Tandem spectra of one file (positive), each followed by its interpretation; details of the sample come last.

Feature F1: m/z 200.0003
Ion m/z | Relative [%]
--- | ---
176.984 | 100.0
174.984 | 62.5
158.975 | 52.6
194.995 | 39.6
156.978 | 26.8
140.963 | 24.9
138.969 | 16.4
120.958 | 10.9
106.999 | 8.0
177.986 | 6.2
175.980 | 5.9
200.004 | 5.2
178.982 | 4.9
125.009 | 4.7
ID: Likely inorganic or metal-containing ion. (p = 0.80). It comes off at 1.2 min.

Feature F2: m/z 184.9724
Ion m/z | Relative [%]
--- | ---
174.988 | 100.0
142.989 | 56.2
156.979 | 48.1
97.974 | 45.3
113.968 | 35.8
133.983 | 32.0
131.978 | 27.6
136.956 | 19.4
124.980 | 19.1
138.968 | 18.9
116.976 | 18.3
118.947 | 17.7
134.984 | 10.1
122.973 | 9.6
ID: Likely inorganic or metal-containing ion. (p = 0.80). It comes off at 0.1 min.

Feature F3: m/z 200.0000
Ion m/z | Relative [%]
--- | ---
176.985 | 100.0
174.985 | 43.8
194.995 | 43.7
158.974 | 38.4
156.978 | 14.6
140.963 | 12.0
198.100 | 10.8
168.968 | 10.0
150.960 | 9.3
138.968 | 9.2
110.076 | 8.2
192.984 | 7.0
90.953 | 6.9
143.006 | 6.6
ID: Likely inorganic or metal-containing ion. (p = 0.80). It comes off at 0.8 min.

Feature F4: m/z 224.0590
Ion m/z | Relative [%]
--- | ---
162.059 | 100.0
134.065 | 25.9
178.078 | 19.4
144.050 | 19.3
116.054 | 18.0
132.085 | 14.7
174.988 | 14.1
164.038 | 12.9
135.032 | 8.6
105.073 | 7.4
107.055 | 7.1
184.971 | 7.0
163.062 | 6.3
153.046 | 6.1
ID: Ion formula probably C10H10NO5+. A better scan would help confirm this. Some main peaks are unassigned, so the spectrum may be mixed. It comes off at 0.8 min.

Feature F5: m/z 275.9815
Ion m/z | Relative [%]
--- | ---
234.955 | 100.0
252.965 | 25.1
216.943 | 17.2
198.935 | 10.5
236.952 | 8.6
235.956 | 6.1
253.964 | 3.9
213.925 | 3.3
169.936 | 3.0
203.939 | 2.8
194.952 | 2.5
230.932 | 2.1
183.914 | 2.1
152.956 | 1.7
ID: Likely inorganic or metal-containing ion. (p = 0.80). It comes off at 0.1 min.

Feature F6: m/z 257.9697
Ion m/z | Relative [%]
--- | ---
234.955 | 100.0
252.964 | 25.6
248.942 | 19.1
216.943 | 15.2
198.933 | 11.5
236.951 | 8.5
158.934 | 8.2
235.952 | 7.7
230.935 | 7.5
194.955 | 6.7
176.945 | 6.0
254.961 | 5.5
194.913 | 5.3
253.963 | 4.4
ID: Likely inorganic or metal-containing ion. (p = 0.80). It comes off at 0.1 min.

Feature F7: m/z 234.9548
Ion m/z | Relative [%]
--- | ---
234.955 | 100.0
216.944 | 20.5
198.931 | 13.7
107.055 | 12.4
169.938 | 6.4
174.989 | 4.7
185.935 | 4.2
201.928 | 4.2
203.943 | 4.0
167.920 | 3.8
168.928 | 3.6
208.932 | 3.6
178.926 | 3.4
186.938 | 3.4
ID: Likely inorganic or metal-containing ion. (p = 0.80). It comes off at 1.4 min.

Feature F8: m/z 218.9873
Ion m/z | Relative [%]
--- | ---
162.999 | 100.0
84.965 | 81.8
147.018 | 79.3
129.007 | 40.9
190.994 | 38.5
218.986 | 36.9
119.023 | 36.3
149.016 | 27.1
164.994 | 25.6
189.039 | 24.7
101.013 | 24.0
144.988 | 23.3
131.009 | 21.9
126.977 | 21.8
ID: Precursor loses CO to 190.994, C2H2O3 to 144.988. It comes off at 0.3 min.

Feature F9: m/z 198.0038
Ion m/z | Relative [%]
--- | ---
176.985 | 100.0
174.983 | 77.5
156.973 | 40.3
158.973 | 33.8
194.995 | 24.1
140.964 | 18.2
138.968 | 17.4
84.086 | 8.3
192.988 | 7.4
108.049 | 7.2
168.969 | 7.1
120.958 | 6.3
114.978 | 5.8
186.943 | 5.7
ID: Likely inorganic or metal-containing ion. (p = 0.80). It comes off at 1.1 min.

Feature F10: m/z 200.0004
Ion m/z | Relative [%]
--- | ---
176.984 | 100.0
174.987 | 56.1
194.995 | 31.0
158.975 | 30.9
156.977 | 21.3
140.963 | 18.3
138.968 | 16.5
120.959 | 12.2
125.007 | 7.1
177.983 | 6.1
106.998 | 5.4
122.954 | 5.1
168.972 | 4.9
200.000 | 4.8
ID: Likely inorganic or metal-containing ion. (p = 0.80). It comes off at 0.1 min.

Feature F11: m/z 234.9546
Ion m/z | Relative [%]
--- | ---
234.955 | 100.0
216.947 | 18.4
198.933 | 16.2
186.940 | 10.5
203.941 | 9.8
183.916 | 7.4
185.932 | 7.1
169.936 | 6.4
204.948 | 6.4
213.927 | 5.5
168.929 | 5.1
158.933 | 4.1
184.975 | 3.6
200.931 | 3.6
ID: Likely inorganic or metal-containing ion. (p = 0.80). It comes off at 0.0 min.

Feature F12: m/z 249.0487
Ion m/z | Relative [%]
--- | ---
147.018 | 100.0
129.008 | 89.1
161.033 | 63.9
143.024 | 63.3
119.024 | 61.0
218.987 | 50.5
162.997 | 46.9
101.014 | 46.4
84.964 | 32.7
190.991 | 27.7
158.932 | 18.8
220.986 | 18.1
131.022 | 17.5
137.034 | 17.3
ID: Reads as calcium adduct ion (CaC11H14N2Cl+). (p = 0.58). It comes off at 0.4 min.

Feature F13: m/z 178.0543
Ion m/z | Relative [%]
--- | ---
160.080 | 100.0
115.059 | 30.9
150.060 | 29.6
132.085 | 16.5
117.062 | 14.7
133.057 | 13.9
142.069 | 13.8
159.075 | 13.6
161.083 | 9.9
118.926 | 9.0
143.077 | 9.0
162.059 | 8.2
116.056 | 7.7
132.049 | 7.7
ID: The ion is C6H12NO3S+. A better scan would help confirm this. Some main peaks are unassigned, so the spectrum may be mixed. It comes off at 0.7 min.

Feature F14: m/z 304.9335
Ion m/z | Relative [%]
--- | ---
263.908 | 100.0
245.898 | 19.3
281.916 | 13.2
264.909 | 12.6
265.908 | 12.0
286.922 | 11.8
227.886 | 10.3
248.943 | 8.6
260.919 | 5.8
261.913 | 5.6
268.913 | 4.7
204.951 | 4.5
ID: Likely inorganic or metal-containing ion. (p = 0.80). It comes off at 0.2 min.

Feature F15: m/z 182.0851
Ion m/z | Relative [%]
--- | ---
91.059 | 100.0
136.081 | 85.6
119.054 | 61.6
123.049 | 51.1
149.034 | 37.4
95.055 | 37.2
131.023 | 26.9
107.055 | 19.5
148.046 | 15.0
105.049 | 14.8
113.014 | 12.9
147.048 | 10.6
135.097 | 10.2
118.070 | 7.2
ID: Formula candidates: C6H16NO3S+ (47% of fragment height). The first would be C6H15NO3S as [M+H]+. If C6H16NO3S+: assigned ions: 147.048 C6H11O2S+, 136.081 C5H14NOS+, 123.049 C4H11O2S+, 119.054 C5H11OS+, 118.070 C5H12NS+, 91.059 C4H11S+. Precursor loses H2O + NH3 to 147.048, CH2O2 to 136.081. It comes off at 0.5 min.

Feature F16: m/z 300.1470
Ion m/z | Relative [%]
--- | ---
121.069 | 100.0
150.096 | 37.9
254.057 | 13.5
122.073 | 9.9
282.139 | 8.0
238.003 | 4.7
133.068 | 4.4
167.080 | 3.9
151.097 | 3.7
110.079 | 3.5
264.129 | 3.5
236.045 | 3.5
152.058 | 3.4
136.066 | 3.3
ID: Ion formula probably C14H22NO6+. A better scan would help confirm this. It comes off at 0.6 min.

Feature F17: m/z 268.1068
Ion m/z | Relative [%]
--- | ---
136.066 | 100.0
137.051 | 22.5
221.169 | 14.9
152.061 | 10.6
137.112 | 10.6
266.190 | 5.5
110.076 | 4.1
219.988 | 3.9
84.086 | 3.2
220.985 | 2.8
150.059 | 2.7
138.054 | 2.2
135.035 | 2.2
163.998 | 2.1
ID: Ion formula probably C10H14N5O4+. A better scan would help confirm this. Some main peaks are unassigned, so the spectrum may be mixed. It comes off at 0.5 min.

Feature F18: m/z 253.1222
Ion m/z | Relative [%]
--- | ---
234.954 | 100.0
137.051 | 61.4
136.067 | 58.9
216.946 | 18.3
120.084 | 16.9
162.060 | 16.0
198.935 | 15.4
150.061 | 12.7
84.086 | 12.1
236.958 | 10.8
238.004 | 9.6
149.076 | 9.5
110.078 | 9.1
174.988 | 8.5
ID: Precursor loses C3H9NO2 to 162.060. It comes off at 0.7 min.

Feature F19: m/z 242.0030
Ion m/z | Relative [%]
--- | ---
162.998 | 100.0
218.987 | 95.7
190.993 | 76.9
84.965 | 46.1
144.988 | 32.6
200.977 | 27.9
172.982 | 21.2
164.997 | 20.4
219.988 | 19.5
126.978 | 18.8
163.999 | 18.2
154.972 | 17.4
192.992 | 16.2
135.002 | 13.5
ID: Likely inorganic or metal-containing ion. (p = 0.80). It comes off at 0.3 min.

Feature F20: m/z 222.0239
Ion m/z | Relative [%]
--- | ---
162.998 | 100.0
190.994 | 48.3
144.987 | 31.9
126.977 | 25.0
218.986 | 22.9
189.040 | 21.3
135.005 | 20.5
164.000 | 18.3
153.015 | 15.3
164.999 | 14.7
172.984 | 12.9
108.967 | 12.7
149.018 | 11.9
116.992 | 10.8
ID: Reads as calcium adduct ion (CaC4H12N3O3S+). (p = 0.64). It comes off at 0.3 min.

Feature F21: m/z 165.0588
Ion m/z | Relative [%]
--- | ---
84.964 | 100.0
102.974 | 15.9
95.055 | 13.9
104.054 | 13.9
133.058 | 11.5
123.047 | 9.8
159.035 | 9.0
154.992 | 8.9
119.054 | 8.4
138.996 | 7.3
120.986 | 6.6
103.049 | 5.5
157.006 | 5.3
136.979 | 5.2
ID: Likely inorganic or metal-containing ion. A better scan would help confirm this. (p = 0.72). It comes off at 0.5 min.

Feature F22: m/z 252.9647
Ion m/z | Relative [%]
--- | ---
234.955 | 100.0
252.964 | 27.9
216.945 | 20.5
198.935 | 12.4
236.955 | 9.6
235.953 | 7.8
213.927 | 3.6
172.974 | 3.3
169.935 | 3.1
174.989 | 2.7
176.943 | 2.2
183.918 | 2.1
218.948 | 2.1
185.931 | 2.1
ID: Likely inorganic or metal-containing ion. (p = 0.80). It comes off at 0.0 min.

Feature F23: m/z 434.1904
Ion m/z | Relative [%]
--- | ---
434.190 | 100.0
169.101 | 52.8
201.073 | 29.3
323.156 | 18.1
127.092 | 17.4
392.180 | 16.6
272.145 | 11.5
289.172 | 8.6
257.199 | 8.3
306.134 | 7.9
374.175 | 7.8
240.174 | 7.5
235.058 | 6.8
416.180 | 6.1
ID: Ion C17H32N5O4S2+, likely [M+H]+ of C17H31N5O4S2; structure open. A better scan would help confirm this. (p = 0.81). It comes off at 0.9 min.
Fragment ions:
  m/z 169.101 C13H13+
  m/z 240.174 C12H22N3O2+
  m/z 257.199 C12H25N4O2+
  m/z 272.145 C12H22N3O2S+
  m/z 289.172 C12H25N4O2S+
  m/z 306.134 C12H24N3O2S2+
  m/z 374.175 C15H28N5O2S2+ loss of C2H4O2
  m/z 392.180 C15H30N5O3S2+ loss of C2H2O
  m/z 416.180 C17H30N5O3S2+ loss of H2O
  m/z 434.190 C17H32N5O4S2+ (precursor)

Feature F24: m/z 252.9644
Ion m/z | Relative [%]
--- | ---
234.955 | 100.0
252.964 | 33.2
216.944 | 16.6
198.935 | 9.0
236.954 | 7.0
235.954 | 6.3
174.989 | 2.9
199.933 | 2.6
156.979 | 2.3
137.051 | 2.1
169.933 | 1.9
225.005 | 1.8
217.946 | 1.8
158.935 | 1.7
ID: Likely inorganic or metal-containing ion. (p = 0.80). It comes off at 1.3 min.

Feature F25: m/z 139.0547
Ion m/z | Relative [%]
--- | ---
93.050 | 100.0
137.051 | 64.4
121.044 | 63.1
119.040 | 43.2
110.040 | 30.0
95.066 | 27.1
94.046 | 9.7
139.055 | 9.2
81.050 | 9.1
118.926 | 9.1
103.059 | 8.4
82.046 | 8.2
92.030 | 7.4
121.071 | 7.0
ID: Precursor loses H2O to 121.044, CO2 to 95.066, CH2O2 to 93.050. It comes off at 0.4 min.

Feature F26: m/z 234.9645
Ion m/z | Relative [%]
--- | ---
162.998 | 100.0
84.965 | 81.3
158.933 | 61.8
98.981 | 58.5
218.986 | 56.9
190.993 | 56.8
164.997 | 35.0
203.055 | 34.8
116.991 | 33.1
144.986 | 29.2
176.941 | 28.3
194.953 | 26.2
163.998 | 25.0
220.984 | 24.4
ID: Unassigned. It comes off at 0.4 min.

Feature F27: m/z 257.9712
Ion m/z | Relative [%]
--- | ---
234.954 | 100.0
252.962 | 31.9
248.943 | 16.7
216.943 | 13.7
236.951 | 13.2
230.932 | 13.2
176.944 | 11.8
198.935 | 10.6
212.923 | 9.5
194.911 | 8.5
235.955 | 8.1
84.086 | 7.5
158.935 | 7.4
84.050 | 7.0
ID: Likely inorganic or metal-containing ion. (p = 0.80). It comes off at 1.1 min.

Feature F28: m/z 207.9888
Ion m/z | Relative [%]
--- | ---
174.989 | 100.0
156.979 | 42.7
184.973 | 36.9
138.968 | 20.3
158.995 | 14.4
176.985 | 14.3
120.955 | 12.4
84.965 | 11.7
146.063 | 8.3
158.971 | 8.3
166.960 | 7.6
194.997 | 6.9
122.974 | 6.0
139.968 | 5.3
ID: Likely inorganic or metal-containing ion. (p = 0.80). It comes off at 0.2 min.

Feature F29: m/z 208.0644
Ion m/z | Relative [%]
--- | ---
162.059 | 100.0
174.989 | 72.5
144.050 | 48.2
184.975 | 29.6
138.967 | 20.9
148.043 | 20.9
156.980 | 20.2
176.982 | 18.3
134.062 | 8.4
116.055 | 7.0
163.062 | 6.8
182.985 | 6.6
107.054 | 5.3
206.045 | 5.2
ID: Reads as calcium adduct ion (CaC7H15NO2Na+). (p = 0.70). It comes off at 1.4 min.

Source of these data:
Organism or sample type: Mus musculus
MS platform: impact
Time: day 90 post-infection
Extract: 50% methanol
Health: Chagas disease (infected)
Method: LC-MS C18 positive ESI, maXis Impact
Latitude and longitude as deposited: 32.84 N, 117.26 W
Material: feces
Infection phase: post
Treatment: Trypanosoma cruzi infection (CL+Luc)
